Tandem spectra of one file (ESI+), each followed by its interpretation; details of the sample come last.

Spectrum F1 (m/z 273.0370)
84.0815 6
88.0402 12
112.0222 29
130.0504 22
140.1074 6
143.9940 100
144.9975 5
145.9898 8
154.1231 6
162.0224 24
Tentative composition C10H13N2O3S2+. Confidence 0.61. Eluted at 1.6 min.
Assigned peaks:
- 84.0815 C5H10N+
- 88.0402 C3H6NO2+
- 112.0222 C5H6NS+
- 130.0504 C5H8NO3+
- 143.9940 C5H6NS2+
- 162.0224 C5H8NO3S+

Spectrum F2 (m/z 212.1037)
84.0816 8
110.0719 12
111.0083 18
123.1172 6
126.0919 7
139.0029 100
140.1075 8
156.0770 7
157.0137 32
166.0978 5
Composition C9H14N3O3+; not identified further. A better scan would help confirm this. Some main peaks are unassigned, so the spectrum may be mixed. Eluted at 1.5 min.

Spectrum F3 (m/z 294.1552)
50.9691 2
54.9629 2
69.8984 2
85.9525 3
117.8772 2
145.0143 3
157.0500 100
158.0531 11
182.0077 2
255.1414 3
Likely Triethyl citrate, CCOC(=O)CC(O)(CC(=O)OCC)C(=O)OCC (C12H20O7, [M+NH4]+). Class: Carboxylic acids and derivatives. Confidence 0.86. Eluted at 3.2 min.
Structure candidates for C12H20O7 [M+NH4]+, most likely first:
- Triethyl citrate, CCOC(=O)CC(O)(CC(=O)OCC)C(=O)OCC, p=0.86
- none of these, p=0.14

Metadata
Organism or sample type: Homo sapiens
MS platform: Q Exactive
Study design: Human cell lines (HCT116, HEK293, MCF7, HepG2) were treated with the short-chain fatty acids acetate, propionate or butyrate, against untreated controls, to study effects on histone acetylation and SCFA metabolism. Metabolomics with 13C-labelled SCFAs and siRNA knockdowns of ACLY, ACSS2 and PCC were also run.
Time: 0.16 h
Treatment: untreated
Material: cultured cells
Project: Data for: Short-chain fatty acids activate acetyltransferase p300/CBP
